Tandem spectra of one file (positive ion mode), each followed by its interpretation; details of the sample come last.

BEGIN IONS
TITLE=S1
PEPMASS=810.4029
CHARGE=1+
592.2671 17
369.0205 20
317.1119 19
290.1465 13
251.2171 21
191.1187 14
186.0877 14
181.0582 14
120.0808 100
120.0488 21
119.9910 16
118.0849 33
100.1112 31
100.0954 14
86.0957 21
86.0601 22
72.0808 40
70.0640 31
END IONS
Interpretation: Low-mass fragments fit 120.0808 C8H10N+, 100.1112 C6H14N+, 86.0957 C5H12N+, 86.0601 C4H8NO+, 72.0808 C4H10N+. Possible markers: 120.0808 (phenylalanine immonium), 86.0957 (leucine or isoleucine immonium). No confident formula. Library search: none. It comes off at 62 s.

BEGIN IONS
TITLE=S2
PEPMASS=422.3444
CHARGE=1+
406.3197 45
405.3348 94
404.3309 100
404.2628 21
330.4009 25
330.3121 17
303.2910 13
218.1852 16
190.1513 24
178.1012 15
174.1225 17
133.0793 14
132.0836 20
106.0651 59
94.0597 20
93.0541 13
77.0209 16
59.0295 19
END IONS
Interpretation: Low-mass fragments fit 106.0651 C7H8N+, 93.0541 C3H9O3+. No confident formula. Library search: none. It comes off at 73 s.

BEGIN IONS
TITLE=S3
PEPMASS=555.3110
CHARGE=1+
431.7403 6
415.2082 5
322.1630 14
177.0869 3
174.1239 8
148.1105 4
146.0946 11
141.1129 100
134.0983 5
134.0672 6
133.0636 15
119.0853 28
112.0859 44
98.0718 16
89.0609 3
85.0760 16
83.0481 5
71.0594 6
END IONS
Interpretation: Low-mass fragments fit 141.1129 C6H13N4+, 119.0853 C9H11+, 85.0760 C4H9N2+. No confident formula. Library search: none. It comes off at 76 s.

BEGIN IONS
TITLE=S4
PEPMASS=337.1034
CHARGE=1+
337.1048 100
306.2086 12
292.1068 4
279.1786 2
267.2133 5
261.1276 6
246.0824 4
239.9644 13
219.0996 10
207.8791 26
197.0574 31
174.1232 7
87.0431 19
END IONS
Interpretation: Best ion formula, uncertain: C18H18NaO5+. A better scan would help confirm this. It comes off at 100 s.

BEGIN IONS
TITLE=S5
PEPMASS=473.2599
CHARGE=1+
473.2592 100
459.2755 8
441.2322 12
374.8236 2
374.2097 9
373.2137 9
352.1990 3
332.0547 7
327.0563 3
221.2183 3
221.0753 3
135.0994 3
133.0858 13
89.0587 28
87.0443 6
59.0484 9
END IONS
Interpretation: Precursor loses CH4O to 441.2322. Low-mass fragments fit 87.0443 C4H7O2+, 59.0484 C3H7O+. No confident formula. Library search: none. It comes off at 103 s.

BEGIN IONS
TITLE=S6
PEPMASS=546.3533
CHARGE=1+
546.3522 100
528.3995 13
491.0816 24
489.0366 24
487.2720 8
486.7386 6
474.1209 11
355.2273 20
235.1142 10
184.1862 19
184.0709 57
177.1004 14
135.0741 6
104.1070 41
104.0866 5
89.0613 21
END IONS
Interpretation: Best ion formula, uncertain: C26H54NNaO7P+. It comes off at 111 s.

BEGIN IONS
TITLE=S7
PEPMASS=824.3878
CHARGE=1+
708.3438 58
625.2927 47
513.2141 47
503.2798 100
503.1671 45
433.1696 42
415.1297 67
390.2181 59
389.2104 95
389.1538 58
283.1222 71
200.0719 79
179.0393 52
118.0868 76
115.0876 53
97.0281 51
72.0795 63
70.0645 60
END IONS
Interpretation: Low-mass fragments fit 118.0868 C5H12NO2+, 70.0645 C4H8N+. Possible markers: 70.0645 (proline immonium). No confident formula. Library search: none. It comes off at 133 s.

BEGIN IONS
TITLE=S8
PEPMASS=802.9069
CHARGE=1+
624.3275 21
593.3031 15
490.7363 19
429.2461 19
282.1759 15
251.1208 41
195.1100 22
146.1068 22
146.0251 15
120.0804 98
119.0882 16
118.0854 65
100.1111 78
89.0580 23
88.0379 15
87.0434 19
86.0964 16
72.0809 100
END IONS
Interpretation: Low-mass fragments fit 120.0804 C8H10N+, 118.0854 C5H12NO2+, 87.0434 C4H7O2+, 86.0964 C5H12N+, 72.0809 C4H10N+. Possible markers: 120.0804 (phenylalanine immonium), 86.0964 (leucine or isoleucine immonium). No confident formula. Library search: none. It comes off at 133 s.

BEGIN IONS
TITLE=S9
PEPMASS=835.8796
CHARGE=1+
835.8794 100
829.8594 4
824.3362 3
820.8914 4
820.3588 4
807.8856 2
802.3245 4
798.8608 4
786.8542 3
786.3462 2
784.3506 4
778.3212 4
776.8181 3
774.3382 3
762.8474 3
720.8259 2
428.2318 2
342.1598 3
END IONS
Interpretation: Precursor loses CO to 807.8856. No confident formula. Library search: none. It comes off at 147 s.

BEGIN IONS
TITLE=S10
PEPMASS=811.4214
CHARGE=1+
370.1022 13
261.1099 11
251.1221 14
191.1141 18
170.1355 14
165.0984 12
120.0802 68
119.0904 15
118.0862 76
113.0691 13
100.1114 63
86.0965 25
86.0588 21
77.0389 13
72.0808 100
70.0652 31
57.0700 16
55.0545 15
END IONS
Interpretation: Low-mass fragments fit 120.0802 C8H10N+, 118.0862 C5H12NO2+, 100.1114 C6H14N+, 86.0965 C5H12N+, 77.0389 C6H5+, 72.0808 C4H10N+, 70.0652 C4H8N+, 57.0700 C4H9+, 55.0545 C4H7+. Possible markers: 120.0802 (phenylalanine immonium), 86.0965 (leucine or isoleucine immonium), 70.0652 (proline immonium). No confident formula. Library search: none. It comes off at 184 s.

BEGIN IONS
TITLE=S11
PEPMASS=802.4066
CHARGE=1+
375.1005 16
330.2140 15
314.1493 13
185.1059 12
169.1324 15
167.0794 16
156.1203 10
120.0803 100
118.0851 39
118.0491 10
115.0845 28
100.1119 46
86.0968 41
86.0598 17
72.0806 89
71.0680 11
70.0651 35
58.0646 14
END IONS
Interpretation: Low-mass fragments fit 120.0803 C8H10N+, 118.0491 C4H8NO3+, 100.1119 C6H14N+, 86.0968 C5H12N+, 86.0598 C4H8NO+, 72.0806 C4H10N+, 70.0651 C4H8N+, 58.0646 C3H8N+. Possible markers: 120.0803 (phenylalanine immonium), 70.0651 (proline immonium). No confident formula. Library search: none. It comes off at 199 s.

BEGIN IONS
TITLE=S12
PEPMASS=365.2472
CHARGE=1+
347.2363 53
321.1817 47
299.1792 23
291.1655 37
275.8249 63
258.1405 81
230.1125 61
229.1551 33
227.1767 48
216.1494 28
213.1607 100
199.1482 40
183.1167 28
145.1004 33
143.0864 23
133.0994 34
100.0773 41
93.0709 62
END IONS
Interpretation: Best ion formula, uncertain: C25H33O2+. A better scan would help confirm this. Much of the strong signal is not assigned to this ion. It comes off at 301 s.

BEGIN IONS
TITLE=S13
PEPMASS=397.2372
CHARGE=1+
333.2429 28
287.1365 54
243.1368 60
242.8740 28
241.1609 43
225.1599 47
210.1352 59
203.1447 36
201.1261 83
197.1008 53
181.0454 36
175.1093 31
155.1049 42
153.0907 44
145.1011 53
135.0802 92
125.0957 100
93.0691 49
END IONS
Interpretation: The ion is C25H33O4+. It comes off at 301 s.

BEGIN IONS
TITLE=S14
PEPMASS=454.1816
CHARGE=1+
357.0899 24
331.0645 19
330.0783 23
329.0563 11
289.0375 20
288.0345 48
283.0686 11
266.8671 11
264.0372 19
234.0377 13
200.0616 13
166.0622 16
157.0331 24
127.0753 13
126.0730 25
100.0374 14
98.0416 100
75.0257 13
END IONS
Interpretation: Low-mass fragments fit 127.0753 C7H11O2+. No confident formula. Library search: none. It comes off at 303 s.

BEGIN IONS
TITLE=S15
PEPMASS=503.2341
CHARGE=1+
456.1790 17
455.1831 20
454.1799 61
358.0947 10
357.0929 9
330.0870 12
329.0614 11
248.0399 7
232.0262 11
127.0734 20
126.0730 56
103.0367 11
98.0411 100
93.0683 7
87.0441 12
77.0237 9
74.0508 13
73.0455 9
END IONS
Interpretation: Low-mass fragments fit 87.0441 C4H7O2+, 77.0237 C2H5O3+. No confident formula. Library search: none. It comes off at 304 s.

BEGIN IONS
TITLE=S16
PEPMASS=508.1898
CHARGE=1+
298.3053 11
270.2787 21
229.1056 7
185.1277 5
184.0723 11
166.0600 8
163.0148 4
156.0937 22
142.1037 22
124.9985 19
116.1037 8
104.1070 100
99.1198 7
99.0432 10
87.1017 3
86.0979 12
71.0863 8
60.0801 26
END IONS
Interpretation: Low-mass fragments fit 104.1070 C5H14NO+, 71.0863 C5H11+, 60.0801 C3H10N+. Possible markers: 104.1070 (choline). No confident formula. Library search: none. It comes off at 304 s.

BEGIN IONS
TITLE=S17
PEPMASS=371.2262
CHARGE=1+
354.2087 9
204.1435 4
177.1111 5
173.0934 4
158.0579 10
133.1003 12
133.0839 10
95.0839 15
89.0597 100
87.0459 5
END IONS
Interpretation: [M+H]+ of C16H34O9, probably Octaethylene glycol, OCCOCCOCCOCCOCCOCCOCCOCCO. Class: Organooxygen compounds. It comes off at 311 s.
Candidates for C16H34O9 [M+H]+, with the chance of each: Octaethylene glycol, OCCOCCOCCOCCOCCOCCOCCOCCO 0.76; other 0.24
Peaks: 89.0597 C4H9O2+ (*CCOCCO); 133.1003 C10H13+; 177.1111 C8H17O4+ (*CCOCCOCCOCCO)

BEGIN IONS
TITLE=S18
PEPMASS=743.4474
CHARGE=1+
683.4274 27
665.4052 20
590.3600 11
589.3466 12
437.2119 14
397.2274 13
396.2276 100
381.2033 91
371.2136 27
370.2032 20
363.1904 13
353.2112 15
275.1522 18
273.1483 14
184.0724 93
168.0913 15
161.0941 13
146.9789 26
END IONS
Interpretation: Precursor loses C2H4O2 to 683.4274. Formula candidates: C41H63N2O10+ (score 0.09, explains 92%). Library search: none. It comes off at 334 s.

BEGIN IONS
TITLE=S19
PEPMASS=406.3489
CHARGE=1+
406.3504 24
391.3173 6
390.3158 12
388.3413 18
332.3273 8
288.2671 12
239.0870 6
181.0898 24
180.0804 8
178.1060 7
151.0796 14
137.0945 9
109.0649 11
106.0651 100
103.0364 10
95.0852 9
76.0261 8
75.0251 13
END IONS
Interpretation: Low-mass fragments fit 109.0649 C7H9O+, 106.0651 C7H8N+, 95.0852 C7H11+. Formula candidates: C29H44N+ (score 0.44, explains 33%). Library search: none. It comes off at 337 s.

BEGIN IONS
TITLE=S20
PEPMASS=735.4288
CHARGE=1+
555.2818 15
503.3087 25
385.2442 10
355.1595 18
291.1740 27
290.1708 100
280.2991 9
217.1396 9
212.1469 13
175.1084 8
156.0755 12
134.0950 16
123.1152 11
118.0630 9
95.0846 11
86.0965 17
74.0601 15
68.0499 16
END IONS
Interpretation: Low-mass fragments fit 95.0846 C7H11+, 86.0965 C5H12N+, 74.0601 C3H8NO+, 68.0499 C4H6N+. Possible markers: 86.0965 (leucine or isoleucine immonium). No confident formula. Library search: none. It comes off at 344 s.

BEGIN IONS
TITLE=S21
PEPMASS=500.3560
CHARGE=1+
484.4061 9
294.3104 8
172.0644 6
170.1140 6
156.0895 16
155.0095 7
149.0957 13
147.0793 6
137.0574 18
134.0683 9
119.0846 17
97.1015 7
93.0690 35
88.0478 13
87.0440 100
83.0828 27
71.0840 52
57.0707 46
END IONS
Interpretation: C27H50NO7+; most likely C27H46O7 as [M+NH4]+. No structure assigned. A better scan would help confirm this. It comes off at 354 s.
Candidates for C27H46O7 [M+NH4]+, with the chance of each: CCCCCCCCCc1ccc(OCCOCCOCCOCCOCCOC(C)=O)cc1 0.40; other 0.60
Peaks: 57.0707 C4H9+; 87.0440 C4H7O2+; 93.0690 C7H9+; 97.1015 C7H13+; 119.0846 C9H11+; 149.0957 C10H13O+

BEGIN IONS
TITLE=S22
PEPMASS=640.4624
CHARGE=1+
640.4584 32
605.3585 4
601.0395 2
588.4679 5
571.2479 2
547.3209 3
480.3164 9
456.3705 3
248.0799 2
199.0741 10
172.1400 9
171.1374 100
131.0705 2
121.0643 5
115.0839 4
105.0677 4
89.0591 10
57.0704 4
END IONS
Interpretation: C32H66NO11+; most likely C32H62O11 as [M+NH4]+. No structure assigned. A better scan would help confirm this. It comes off at 358 s.
Candidates for C32H62O11 [M+NH4]+, with the chance of each: CCCCC(CC)C(=O)OCCOCCOCCOCCOCCOCCOCCOCCOC(=O)C(CC)CCCC 0.43; CCCCCCCC(=O)OCCOCCOCCOCCOCCOCCOCCOCCOC(=O)C(CC)CCCC 0.05; other 0.52
Peaks: 89.0591 C4H9O2+; 121.0643 C8H9O+; 171.1374 C10H19O2+; 480.3164 C23H46NO9+; 640.4584 C32H66NO11+ precursor

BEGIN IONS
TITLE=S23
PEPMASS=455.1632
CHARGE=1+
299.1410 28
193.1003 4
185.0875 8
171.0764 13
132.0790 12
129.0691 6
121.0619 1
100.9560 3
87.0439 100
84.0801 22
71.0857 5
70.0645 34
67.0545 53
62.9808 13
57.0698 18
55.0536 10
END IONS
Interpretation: Formula candidates: C24H27N2O5S+ (score 0.63, explains 84%). Top candidate: [M+H]+ of C24H26N2O5S. Under C24H27N2O5S+: main product ions: 171.0764 C7H11N2O3+, 129.0691 C10H9+, 87.0439 C4H7O2+, 84.0801 C5H10N+, 71.0857 C5H11+, 70.0645 C4H8N+, 67.0545 C5H7+, 57.0698 C4H9+, 55.0536 C4H7+. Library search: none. It comes off at 361 s.

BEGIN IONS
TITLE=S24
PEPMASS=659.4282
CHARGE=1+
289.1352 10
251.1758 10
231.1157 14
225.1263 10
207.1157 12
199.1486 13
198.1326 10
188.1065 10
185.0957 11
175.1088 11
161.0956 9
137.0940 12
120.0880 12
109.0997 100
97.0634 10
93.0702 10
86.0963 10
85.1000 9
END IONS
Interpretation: Low-mass fragments fit 93.0702 C7H9+, 86.0963 C5H12N+. No confident formula. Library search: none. It comes off at 396 s.

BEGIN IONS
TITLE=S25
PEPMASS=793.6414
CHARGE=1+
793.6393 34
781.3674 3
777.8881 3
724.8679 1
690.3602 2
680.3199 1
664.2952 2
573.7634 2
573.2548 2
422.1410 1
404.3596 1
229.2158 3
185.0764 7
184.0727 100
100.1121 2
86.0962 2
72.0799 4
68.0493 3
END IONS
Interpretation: C43H90N2O8P+; most likely C43H86NO8P as [M+NH4]+. No structure assigned. Class: Glycerophospholipids. It comes off at 405 s.
Peaks: 184.0727 C5H15NO4P+; 793.6393 C43H90N2O8P+ precursor

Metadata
Organism: Tunicata
Acquired on: 6545 Q-TOF LC/MS
Preparation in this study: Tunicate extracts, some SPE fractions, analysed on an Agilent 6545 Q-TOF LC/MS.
Method: Agilent 6545 Q-TOF LC/MS
Material: tunicate
Project: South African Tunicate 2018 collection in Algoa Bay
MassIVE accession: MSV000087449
